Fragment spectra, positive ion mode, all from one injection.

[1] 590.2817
95.086|10% [C7H11+]; 109.029|10% [C6H5O2+]; 121.065|12% [C8H9O+]; 126.092|44%; 127.039|17%; 143.070|23% [C7H11O3+]; 167.070|51% [C9H11O3+]; 175.111|10% [C12H15O+]; 187.060|10% [C8H11O5+]; 193.122|20% [C12H17O2+]; 207.138|17% [C13H19O2+]; 211.133|37% [C12H19O3+]; 217.122|66% [C14H17O2+]; 229.144|16% [C12H21O4+]; 231.138|16% [C15H19O2+]; 235.133|92% [C14H19O3+]; 253.143|100% [C14H21O4+]; 271.154|15% [C14H23O5+]
Annotation: Best ion formula, uncertain: C27H44NO13+. Retention time: 4.9 min.

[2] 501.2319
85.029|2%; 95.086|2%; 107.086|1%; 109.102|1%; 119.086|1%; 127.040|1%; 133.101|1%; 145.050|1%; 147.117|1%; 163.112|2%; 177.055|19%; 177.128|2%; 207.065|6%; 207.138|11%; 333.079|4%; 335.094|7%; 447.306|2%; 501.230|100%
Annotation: Fragments with one fitting formula: 147.117 C11H15+, 133.101 C10H13+, 119.086 C9H11+, 109.102 C8H13+, 107.086 C8H11+, 95.086 C7H11+, 85.029 C4H5O2+. Candidate ion formulas, none certain: C22H38NaO11+ 0.13. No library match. Retention time: 5.0 min.

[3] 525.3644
81.070|24% [C6H9+]; 85.065|30% [C5H9O+]; 95.086|19% [C7H11+]; 99.081|15% [C6H11O+]; 109.101|18% [C8H13+]; 123.117|27% [C9H15+]; 137.133|16% [C10H17+]; 149.132|26% [C11H17+]; 163.148|19% [C12H19+]; 167.143|35% [C11H19O+]; 168.146|22%; 209.190|16% [C14H25O+]; 279.269|19% [C19H35O+]; 291.268|63%; 297.278|18% [C19H37O2+]; 309.279|71%; 327.289|100% [C20H39O3+]; 345.300|18% [C20H41O4+]
Annotation: Best ion formula, uncertain: C26H53O10+. A better scan would help confirm this. Retention time: 4.9 min.

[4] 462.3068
71.050|10% [C4H7O+]; 95.086|7% [C7H11+]; 107.086|6% [C8H11+]; 109.101|6% [C8H13+]; 121.101|5% [C9H13+]; 125.096|19% [C8H13O+]; 127.112|6% [C8H15O+]; 133.101|33% [C10H13+]; 143.107|42% [C8H15O2+]; 145.101|7% [C11H13+]; 147.117|8% [C11H15+]; 149.133|19% [C11H17+]; 159.117|6% [C12H15+]; 167.143|100% [C11H19O+]; 169.122|7% [C10H17O2+]; 201.164|13% [C15H21+]; 219.174|78% [C15H23O+]; 237.185|18% [C15H25O2+]
Annotation: C23H44NO8+; most likely C23H40O8 as [M+NH4]+. No structure assigned. Retention time: 5.1 min.

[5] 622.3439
85.029|53% [C4H5O2+]; 95.086|11% [C7H11+]; 97.029|12% [C5H5O2+]; 125.096|26% [C8H13O+]; 127.039|31%; 133.101|17% [C10H13+]; 141.091|17% [C8H13O2+]; 145.049|91% [C6H9O4+]; 147.117|30% [C11H15+]; 159.117|10% [C12H15+]; 163.060|31% [C6H11O5+]; 165.127|88% [C11H17O+]; 183.138|100% [C11H19O2+]; 217.159|27% [C15H21O+]; 235.169|50% [C15H23O2+]; 325.113|13% [C12H21O10+]; 327.180|26% [C17H27O6+]; 622.348|67% [precursor]
Annotation: Best ion formula, uncertain: C29H52NO13+. Retention time: 5.0 min.

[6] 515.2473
81.034|2% [C5H5O+]; 109.029|2% [C6H5O2+]; 121.101|2% [C9H13+]; 127.039|5%; 147.117|2% [C11H15+]; 149.096|2% [C10H13O+]; 163.112|7% [C11H15O+]; 167.107|4% [C10H15O2+]; 175.039|4% [C10H7O3+]; 177.055|11% [C10H9O3+]; 191.070|12% [C11H11O3+]; 191.108|5% [C12H15O2+]; 207.065|19% [C11H11O4+]; 209.117|3% [C12H17O3+]; 227.128|3% [C12H19O4+]; 235.170|2% [C15H23O2+]; 453.245|9%; 515.246|100% [precursor]
Annotation: Best ion formula, uncertain: C25H39O11+. A better scan would help confirm this. Retention time: 5.1 min.

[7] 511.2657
124.076|1%; 126.091|1%; 136.076|2%; 138.091|18% [C8H12NO+]; 152.071|18% [C8H10NO2+]; 164.071|100% [C9H10NO2+]; 170.081|2%; 182.081|6% [C9H12NO3+]; 224.092|3%; 289.155|32% [C16H21N2O3+]; 307.165|6% [C16H23N2O4+]; 308.112|4%; 317.149|3%; 349.176|5% [C18H25N2O5+]; 397.176|9% [C22H25N2O5+]; 415.186|17% [C22H27N2O6+]; 433.196|6% [C22H29N2O7+]; 451.208|2%
Annotation: Best ion formula, uncertain: C25H39N2O9+. Retention time: 5.0 min.

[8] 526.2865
69.071|7% [C5H9+]; 81.070|9% [C6H9+]; 83.086|4% [C6H11+]; 85.029|14% [C4H5O2+]; 85.065|8% [C5H9O+]; 93.070|20% [C7H9+]; 95.086|13% [C7H11+]; 97.029|3%; 107.086|29% [C8H11+]; 109.101|5% [C8H13+]; 121.101|23% [C9H13+]; 123.117|34% [C9H15+]; 127.039|7%; 137.133|3%; 145.049|14% [C6H9O4+]; 149.132|100% [C11H17+]; 163.061|4% [C6H11O5+]; 167.143|28% [C11H19O+]
Annotation: C23H44NO12+; most likely C23H40O12 as [M+NH4]+. No structure assigned. Retention time: 5.0 min.
Candidates for C23H40O12 [M+NH4]+, with the chance of each: C=CCCCCCCCCC(=O)OCC1OC(OC2OC(CO)C(O)C(O)C2O)C(O)C(O)C1O 20%; CCCCCCCCC=CC(=O)OC1C(O)C(CO)OC(OC2OC(CO)C(O)C(O)C2O)C1O 8%; CCCCC=CCCCCC(=O)OC1C(O)C(CO)OC(OC2OC(CO)C(O)C(O)C2O)C1O 7%; C=CCCCCCCCCC(=O)OC1C(OC2OC(CO)C(O)C(O)C2O)OC(CO)C(O)C1O 5%; CCCCCCCCC=CC(=O)OCC1(OC2OC(CO)C(O)C(O)C2O)OC(CO)C(O)C1O 4%; none of these 56%

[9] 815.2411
190.062|3%; 191.071|4%; 193.086|3%; 221.081|100% [C12H13O4+]; 263.091|22% [C14H15O5+]; 313.070|8% [C17H13O6+]; 325.070|2%; 337.070|9% [C19H13O6+]; 355.081|3%; 379.081|4%; 383.132|3%; 391.082|2%; 403.079|2%; 415.101|5% [C21H19O9+]; 421.092|4%; 439.102|3%; 457.114|11% [C23H21O10+]; 695.198|5% [C35H35O15+]
Annotation: Best ion formula, uncertain: C39H43O19+. A better scan would help confirm this. Retention time: 5.3 min.
Candidates for C39H42O19 [M+H]+, with the chance of each: Spinosin 6'''-(E)-sinapoyl ester, COc1cc(C=CC(=O)OCC2OC(OC3C(c4c(OC)cc5oc(-c6ccc(O)cc6)cc(=O)c5c4O)OC(CO)C(O)C3O)C(O)C(O)C2O)cc(OC)c1O 21%; none of these 79%

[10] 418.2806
99.044|3%; 109.102|3%; 119.086|7% [C9H11+]; 125.096|4%; 133.101|40% [C10H13+]; 135.117|6% [C10H15+]; 143.106|3%; 167.144|3%; 175.148|100% [C13H19+]; 193.159|80% [C13H21O+]; 220.178|6%; 238.188|4%; 368.754|3%; 376.794|3%; 401.186|3%
Annotation: Best ion formula, uncertain: C21H40NO7+. A better scan would help confirm this. Retention time: 5.1 min.

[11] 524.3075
69.071|3%; 71.050|3%; 85.029|4% [C4H5O2+]; 87.045|3%; 95.086|7% [C7H11+]; 97.029|5% [C5H5O2+]; 107.086|3%; 109.102|2%; 111.117|6% [C8H15+]; 115.039|10% [C5H7O3+]; 121.102|3%; 127.039|2%; 133.050|12% [C5H9O4+]; 145.050|4%; 149.133|10% [C11H17+]; 157.122|5% [C9H17O2+]; 167.143|100% [C11H19O+]; 206.045|50% [C10H8NO4+]
Annotation: Composition C24H46NO11+; not identified further. A better scan would help confirm this. Retention time: 4.9 min.

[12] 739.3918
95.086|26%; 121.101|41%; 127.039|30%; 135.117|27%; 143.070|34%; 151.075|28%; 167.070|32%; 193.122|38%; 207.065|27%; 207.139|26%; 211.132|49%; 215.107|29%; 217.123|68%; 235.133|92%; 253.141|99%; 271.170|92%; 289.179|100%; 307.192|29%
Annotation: Fragments with one fitting formula: 135.117 C10H15+, 121.101 C9H13+, 95.086 C7H11+. Formula: undetermined. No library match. Retention time: 5.3 min.

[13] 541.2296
99.044|21% [C5H7O2+]; 109.029|84% [C6H5O2+]; 121.065|25% [C8H9O+]; 125.060|21% [C7H9O2+]; 127.039|81%; 143.070|23% [C7H11O3+]; 147.117|32% [C11H15+]; 165.127|19% [C11H17O+]; 175.112|31% [C12H15O+]; 189.127|21% [C13H17O+]; 193.123|66% [C12H17O2+]; 207.138|26% [C13H19O2+]; 211.132|42% [C12H19O3+]; 217.122|100% [C14H17O2+]; 235.133|89% [C14H19O3+]; 253.144|48% [C14H21O4+]; 379.176|19% [C20H27O7+]; 541.231|43% [precursor]
Annotation: Best ion formula, uncertain: C26H37O12+. Retention time: 5.1 min.

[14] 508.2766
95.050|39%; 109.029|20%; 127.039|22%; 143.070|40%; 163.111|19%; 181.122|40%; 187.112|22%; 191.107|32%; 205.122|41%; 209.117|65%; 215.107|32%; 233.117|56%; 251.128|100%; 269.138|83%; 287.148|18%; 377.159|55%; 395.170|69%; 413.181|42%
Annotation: Candidate ion formulas, none certain: C23H42NO11+ 0.54. Top candidate: [M+NH4]+ of C23H38O11. If C23H42NO11+: peaks explained: 413.181 C20H29O9+, 395.170 C20H27O8+, 377.159 C20H25O7+, 287.148 C14H23O6+, 269.138 C14H21O5+, 251.128 C14H19O4+, 233.117 C14H17O3+, 215.107 C14H15O2+, 209.117 C12H17O3+, 205.122 C13H17O2+, 191.107 C12H15O2+, 187.112 C13H15O+, 181.122 C11H17O2+, 163.111 C11H15O+, 143.070 C7H11O3+, 109.029 C6H5O2+, 95.050 C6H7O+. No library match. Retention time: 5.3 min.

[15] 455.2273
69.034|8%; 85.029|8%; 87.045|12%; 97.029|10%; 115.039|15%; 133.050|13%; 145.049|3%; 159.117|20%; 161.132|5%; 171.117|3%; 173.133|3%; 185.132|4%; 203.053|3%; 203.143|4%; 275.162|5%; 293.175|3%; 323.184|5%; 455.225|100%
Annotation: Losses from the precursor: C5H8O4 to 323.184, C6H10O5 to 293.175. Candidate ion formulas, none certain: C23H35O9+ 0.85. Top candidate: [M+H]+ of C23H34O9. If C23H35O9+: fragments: 323.184 C18H27O5+, 293.175 C17H25O4+, 203.143 C14H19O+, 185.132 C14H17+, 173.133 C13H17+, 171.117 C13H15+, 161.132 C12H17+, 159.117 C12H15+, 145.049 C6H9O4+, 133.050 C5H9O4+, 115.039 C5H7O3+, 97.029 C5H5O2+, 87.045 C4H7O2+, 85.029 C4H5O2+, 69.034 C4H5O+. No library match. Retention time: 5.2 min.

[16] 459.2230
85.029|5% [C4H5O2+]; 95.086|2%; 105.019|3%; 109.102|3%; 111.081|2%; 119.086|4% [C9H11+]; 121.102|2%; 123.081|2%; 127.039|5%; 133.101|4% [C10H13+]; 135.117|5% [C10H15+]; 137.096|6% [C9H13O+]; 145.050|2%; 165.091|3%; 165.127|2%; 175.148|16% [C13H19+]; 193.159|19% [C13H21O+]; 211.169|100% [C13H23O2+]
Annotation: [M+H]+ of C22H34O10; a weak lead is CC1=CC(=O)CC(C)(C)C1CCC(C)OC1OC(COC(=O)CC(=O)O)C(O)C(O)C1O or something close to it. Retention time: 5.2 min.
Candidates for C22H34O10 [M+H]+, with the chance of each: CC1=CC(=O)CC(C)(C)C1CCC(C)OC1OC(COC(=O)CC(=O)O)C(O)C(O)C1O 68%; none of these 32%

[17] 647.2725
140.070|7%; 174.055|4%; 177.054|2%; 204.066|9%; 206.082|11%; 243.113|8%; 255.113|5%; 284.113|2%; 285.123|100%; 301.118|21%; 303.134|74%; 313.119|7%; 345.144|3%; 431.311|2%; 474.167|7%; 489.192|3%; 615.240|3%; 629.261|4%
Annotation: Formula: undetermined. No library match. Retention time: 5.4 min.

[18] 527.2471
90.898|1%; 127.038|1%; 136.990|1%; 191.999|1%; 245.062|4% [C8H14NaO7+]; 261.181|1%; 272.839|1%; 279.193|5% [C15H28NaO3+]; 289.053|8% [C9H14NaO9+]; 388.900|1%; 441.246|5% [C21H38NaO8+]; 465.246|11% [C23H38NaO8+]; 483.256|28% [C23H40NaO9+]; 509.236|33% [C24H38NaO10+]; 527.245|100% [precursor]
Annotation: C24H40NaO11+; most likely C24H40O11 as [M+Na]+. No structure assigned. Retention time: 5.4 min.

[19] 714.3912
109.029|22% [C6H5O2+]; 127.039|36%; 143.071|12% [C7H11O3+]; 187.060|14% [C8H11O5+]; 193.122|22% [C12H17O2+]; 211.133|35% [C12H19O3+]; 217.122|42% [C14H17O2+]; 235.133|81% [C14H19O3+]; 253.143|100% [C14H21O4+]; 271.154|20% [C14H23O5+]; 361.164|15% [C20H25O6+]; 379.175|34% [C20H27O7+]; 397.186|43%; 415.197|13%; 505.207|13%; 523.218|20%; 541.229|25%; 559.240|21%
Annotation: C32H60NO16+; most likely C32H56O16 as [M+NH4]+. No structure assigned. A better scan would help confirm this. Retention time: 5.2 min.

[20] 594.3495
71.050|7% [C4H7O+]; 81.070|5% [C6H9+]; 95.086|8% [C7H11+]; 97.029|6% [C5H5O2+]; 107.086|6% [C8H11+]; 109.102|6% [C8H13+]; 115.039|17% [C5H7O3+]; 125.096|15% [C8H13O+]; 133.050|19% [C5H9O4+]; 133.101|22% [C10H13+]; 143.107|40% [C8H15O2+]; 145.050|6% [C6H9O4+]; 147.117|7% [C11H15+]; 149.133|20% [C11H17+]; 167.143|100% [C11H19O+]; 201.164|9% [C15H21+]; 219.174|50% [C15H23O+]; 237.185|14% [C15H25O2+]
Annotation: Best ion formula, uncertain: C28H52NO12+. A better scan would help confirm this. Retention time: 4.9 min.

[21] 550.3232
71.050|19% [C4H7O+]; 87.044|7% [C4H7O2+]; 107.086|12% [C8H11+]; 115.039|9% [C5H7O3+]; 121.101|71% [C9H13+]; 133.050|12% [C5H9O4+]; 137.096|100% [C9H13O+]; 145.102|8% [C11H13+]; 163.148|9% [C12H19+]; 164.071|26% [C9H10NO2+]; 191.070|9% [C11H11O3+]; 193.159|100% [C13H21O+]; 203.180|32% [C15H23+]; 244.853|8%; 264.178|9%; 287.220|8%; 335.223|12%; 550.327|43% [precursor]
Annotation: Best ion formula, uncertain: C26H48NO11+. A better scan would help confirm this. Retention time: 5.2 min.

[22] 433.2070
95.086|27% [C7H11+]; 121.065|22% [C8H9O+]; 127.039|30%; 139.075|17% [C8H11O2+]; 143.071|24% [C7H11O3+]; 147.117|23% [C11H15+]; 157.086|15% [C8H13O3+]; 169.122|28% [C10H17O2+]; 175.112|17% [C12H15O+]; 189.128|18% [C13H17O+]; 193.123|40% [C12H17O2+]; 199.111|16% [C14H15O+]; 207.138|20% [C13H19O2+]; 211.133|58% [C12H19O3+]; 217.122|89% [C14H17O2+]; 229.143|23% [C12H21O4+]; 235.133|100% [C14H19O3+]; 253.143|91% [C14H21O4+]
Annotation: C20H33O10+; most likely C20H32O10 as [M+H]+. No structure assigned. Retention time: 5.2 min.

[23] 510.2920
95.086|11% [C7H11+]; 109.029|9% [C6H5O2+]; 121.065|12% [C8H9O+]; 127.039|19%; 143.070|16% [C7H11O3+]; 187.060|8% [C8H11O5+]; 189.127|9% [C13H17O+]; 193.122|18% [C12H17O2+]; 207.138|12% [C13H19O2+]; 211.133|27% [C12H19O3+]; 217.122|54% [C14H17O2+]; 229.143|16% [C12H21O4+]; 235.133|93% [C14H19O3+]; 253.143|100% [C14H21O4+]; 271.154|17% [C14H23O5+]; 379.175|12% [C20H27O7+]; 397.186|18% [C20H29O8+]; 415.196|8% [C20H31O9+]
Annotation: Best ion formula, uncertain: C23H44NO11+. A better scan would help confirm this. Retention time: 5.0 min.

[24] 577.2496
95.086|18% [C7H11+]; 109.029|22% [C6H5O2+]; 121.065|18% [C8H9O+]; 127.039|47%; 147.117|20% [C11H15+]; 169.122|32% [C10H17O2+]; 175.112|25% [C12H15O+]; 189.127|17% [C13H17O+]; 193.122|54% [C12H17O2+]; 207.065|17% [C11H11O4+]; 207.138|17% [C13H19O2+]; 211.133|60% [C12H19O3+]; 217.122|78% [C14H17O2+]; 235.133|100% [C14H19O3+]; 253.143|94% [C14H21O4+]; 379.175|17% [C20H27O7+]; 397.186|27% [C20H29O8+]; 577.244|27% [precursor]
Annotation: Best ion formula, uncertain: C26H41O14+. Retention time: 5.0 min.

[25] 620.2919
95.086|12% [C7H11+]; 109.029|11% [C6H5O2+]; 121.065|11% [C8H9O+]; 127.039|17%; 137.060|31% [C8H9O2+]; 143.070|19% [C7H11O3+]; 143.107|26% [C8H15O2+]; 171.065|13% [C8H11O4+]; 193.123|22% [C12H17O2+]; 207.138|16% [C13H19O2+]; 211.133|33% [C12H19O3+]; 217.122|59% [C14H17O2+]; 229.143|18% [C12H21O4+]; 235.133|95% [C14H19O3+]; 253.143|100% [C14H21O4+]; 271.154|16% [C14H23O5+]; 379.175|9% [C20H27O7+]; 397.187|17% [C20H29O8+]
Annotation: C28H46NO14+; most likely C28H42O14 as [M+NH4]+. No structure assigned. Retention time: 4.9 min.

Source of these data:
Organism or sample type: Dischidia major
MS platform: Orbitrap Fusion
Study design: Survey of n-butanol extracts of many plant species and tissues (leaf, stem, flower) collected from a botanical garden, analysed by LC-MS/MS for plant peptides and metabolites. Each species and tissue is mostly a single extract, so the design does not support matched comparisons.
Setting: botanical garden, adult live plants
Material: leaf
Project: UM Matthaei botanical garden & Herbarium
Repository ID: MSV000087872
